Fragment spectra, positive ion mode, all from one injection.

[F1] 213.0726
* 121.029  1.000 C7H5O2+ loss of C3H8O3
* 122.029  0.287
* 125.058  0.096 C7H9O2+ loss of C3H4O3
* 143.999  0.140
* 172.962  0.138
* 194.070  0.113
* 195.067  0.245 C10H11O4+ loss of H2O
Result: Tentative composition C10H13O5+. Retention time: 1.5 min.
Ranked candidates for C10H12O5 [M+H]+: 2,3-dihydroxypropyl 2-hydroxybenzoate, O=C(OCC(O)CO)c1ccccc1O: 8%; 1,3-dihydroxypropan-2-yl 4-hydroxybenzoate, O=C(OC(CO)CO)c1ccc(O)cc1: 5%; 2,3-dihydroxypropyl 4-hydroxybenzoate, O=C(OCC(O)CO)c1ccc(O)cc1: 4%; 1,3-dihydroxypropan-2-yl 2-hydroxybenzoate, O=C(OC(CO)CO)c1ccccc1O: 3%; other: 80%

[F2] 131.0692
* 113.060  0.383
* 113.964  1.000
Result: Tentative composition C6H11O3+. A better scan would help confirm this. Retention time: 1.7 min.

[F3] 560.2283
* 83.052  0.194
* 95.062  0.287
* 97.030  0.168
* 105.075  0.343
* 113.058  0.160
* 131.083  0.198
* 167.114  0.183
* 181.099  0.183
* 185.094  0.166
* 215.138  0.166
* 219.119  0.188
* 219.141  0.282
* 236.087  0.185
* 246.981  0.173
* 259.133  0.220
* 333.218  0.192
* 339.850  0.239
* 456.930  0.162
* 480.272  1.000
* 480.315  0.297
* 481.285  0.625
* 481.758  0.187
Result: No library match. No confident formula. Losses from the precursor: SO3 to 480.272. Fragments with one fitting formula: 97.030 C5H5O2+, 95.062 C5H7N2+. Retention time: 2.4 min.

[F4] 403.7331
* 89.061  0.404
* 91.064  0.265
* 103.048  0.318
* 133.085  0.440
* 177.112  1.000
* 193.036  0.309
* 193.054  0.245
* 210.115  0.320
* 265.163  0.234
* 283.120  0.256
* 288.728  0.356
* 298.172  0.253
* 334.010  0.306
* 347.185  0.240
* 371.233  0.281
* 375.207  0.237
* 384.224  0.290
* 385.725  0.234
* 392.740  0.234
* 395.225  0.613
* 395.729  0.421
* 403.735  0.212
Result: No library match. No confident formula. Losses from the precursor: H2O to 385.725. Fragments with one fitting formula: 89.061 C4H9O2+. Possible markers: 89.061 (polyethylene glycol unit). Retention time: 3.2 min.

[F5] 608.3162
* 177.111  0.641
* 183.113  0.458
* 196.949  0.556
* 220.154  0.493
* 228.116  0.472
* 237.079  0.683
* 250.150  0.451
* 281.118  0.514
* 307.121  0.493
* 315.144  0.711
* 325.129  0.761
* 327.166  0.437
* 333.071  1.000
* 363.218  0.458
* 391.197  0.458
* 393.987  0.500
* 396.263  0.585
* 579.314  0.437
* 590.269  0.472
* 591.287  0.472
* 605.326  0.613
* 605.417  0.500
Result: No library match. Formula candidates: C28H51NO11P+, score 0.30; C30H46N3O10+, score 0.29. Losses from the precursor: NH3 to 591.287. Retention time: 3.5 min.

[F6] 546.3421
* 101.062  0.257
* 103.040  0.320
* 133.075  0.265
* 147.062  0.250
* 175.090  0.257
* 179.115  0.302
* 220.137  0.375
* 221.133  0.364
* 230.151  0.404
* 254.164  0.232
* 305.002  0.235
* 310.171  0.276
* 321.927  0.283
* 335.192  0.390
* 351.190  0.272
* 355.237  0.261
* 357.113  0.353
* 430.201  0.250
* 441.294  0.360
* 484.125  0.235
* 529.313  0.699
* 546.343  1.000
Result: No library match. No confident formula. Losses from the precursor: NH3 to 529.313. Retention time: 3.6 min.

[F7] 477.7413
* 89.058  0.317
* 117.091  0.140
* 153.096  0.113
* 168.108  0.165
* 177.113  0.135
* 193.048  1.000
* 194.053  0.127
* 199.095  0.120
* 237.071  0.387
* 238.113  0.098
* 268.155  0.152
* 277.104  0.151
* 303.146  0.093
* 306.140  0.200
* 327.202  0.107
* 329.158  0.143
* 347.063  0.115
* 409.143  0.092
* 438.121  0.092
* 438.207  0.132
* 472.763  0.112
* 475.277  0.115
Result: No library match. No confident formula. Fragments with one fitting formula: 89.058 C4H9O2+. Possible markers: 89.058 (polyethylene glycol unit). Retention time: 3.9 min.

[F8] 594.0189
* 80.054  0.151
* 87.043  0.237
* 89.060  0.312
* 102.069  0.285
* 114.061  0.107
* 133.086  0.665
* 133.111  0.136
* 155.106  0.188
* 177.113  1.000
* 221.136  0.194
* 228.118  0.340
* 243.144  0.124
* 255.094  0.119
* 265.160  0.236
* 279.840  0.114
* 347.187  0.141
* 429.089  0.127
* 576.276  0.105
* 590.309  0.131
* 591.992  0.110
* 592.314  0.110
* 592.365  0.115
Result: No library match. No confident formula. Fragments with one fitting formula: 89.060 C4H9O2+, 87.043 C4H7O2+. Possible markers: 89.060 (polyethylene glycol unit). Retention time: 3.9 min.

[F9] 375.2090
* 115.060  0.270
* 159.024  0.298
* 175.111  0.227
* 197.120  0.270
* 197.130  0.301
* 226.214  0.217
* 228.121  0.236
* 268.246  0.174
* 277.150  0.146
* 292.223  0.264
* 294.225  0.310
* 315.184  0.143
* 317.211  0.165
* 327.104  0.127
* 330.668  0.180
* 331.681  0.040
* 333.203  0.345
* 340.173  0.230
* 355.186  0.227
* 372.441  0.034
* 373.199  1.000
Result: Tentative composition C20H32NaO5+. Another ion of the same compound would help confirm this. Retention time: 4.5 min.

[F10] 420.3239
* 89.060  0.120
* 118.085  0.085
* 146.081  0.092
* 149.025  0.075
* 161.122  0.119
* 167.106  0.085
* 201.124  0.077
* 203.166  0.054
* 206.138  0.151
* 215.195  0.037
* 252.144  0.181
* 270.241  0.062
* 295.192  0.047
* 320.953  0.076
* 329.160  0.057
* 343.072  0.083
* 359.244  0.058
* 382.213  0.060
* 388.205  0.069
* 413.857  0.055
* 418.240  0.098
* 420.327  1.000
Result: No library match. No confident formula. Fragments with one fitting formula: 118.085 C5H12NO2+, 89.060 C4H9O2+. Possible markers: 89.060 (polyethylene glycol unit). Retention time: 4.7 min.

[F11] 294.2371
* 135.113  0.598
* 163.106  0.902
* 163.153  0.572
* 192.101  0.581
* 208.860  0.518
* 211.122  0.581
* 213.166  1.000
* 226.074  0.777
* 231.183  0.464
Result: Tentative composition C16H33NNaO2+. Another ion of the same compound would help confirm this. Retention time: 4.8 min.

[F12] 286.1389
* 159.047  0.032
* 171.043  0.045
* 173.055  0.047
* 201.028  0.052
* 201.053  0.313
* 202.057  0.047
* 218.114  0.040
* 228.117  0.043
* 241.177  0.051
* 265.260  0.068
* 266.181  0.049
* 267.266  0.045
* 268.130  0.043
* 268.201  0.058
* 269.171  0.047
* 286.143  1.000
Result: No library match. Formula candidates: C12H20N3O5+, score 0.19. Losses from the precursor: H2O to 268.130. Retention time: 5.0 min.

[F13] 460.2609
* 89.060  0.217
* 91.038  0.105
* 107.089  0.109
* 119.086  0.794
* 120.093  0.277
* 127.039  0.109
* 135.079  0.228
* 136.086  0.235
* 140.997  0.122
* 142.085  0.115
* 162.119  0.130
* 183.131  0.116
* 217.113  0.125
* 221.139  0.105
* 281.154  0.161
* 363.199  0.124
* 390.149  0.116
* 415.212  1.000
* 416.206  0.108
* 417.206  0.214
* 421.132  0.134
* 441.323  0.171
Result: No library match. No confident formula. Fragments with one fitting formula: 91.038 C3H7O3+, 89.060 C4H9O2+. Possible markers: 89.060 (polyethylene glycol unit). Retention time: 5.3 min.

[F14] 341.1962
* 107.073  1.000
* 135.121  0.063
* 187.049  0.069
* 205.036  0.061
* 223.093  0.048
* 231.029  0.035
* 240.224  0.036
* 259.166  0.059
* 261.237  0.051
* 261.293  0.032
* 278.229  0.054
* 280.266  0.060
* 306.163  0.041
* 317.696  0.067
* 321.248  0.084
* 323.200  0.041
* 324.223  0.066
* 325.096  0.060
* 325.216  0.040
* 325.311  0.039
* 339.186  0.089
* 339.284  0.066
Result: Tentative composition C15H33O6S+. A better scan would help confirm this. Much of the strong signal is not assigned to this ion. Retention time: 5.7 min.

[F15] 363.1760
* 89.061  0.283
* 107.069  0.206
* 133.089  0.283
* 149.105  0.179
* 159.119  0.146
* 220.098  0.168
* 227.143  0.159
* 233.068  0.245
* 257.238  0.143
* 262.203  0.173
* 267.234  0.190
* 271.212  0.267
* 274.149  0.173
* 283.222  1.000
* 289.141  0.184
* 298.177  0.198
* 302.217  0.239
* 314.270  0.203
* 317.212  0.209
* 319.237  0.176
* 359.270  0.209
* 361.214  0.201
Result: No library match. No confident formula. Fragments with one fitting formula: 107.069 C4H11O3+, 89.061 C4H9O2+. Possible markers: 89.061 (polyethylene glycol unit). Retention time: 5.7 min.

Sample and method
Organism: Homo sapiens
Instrument: maXis
Preparation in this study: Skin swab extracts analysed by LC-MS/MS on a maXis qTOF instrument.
Sample metadata: material: skin swab extract
Study: skin swabs
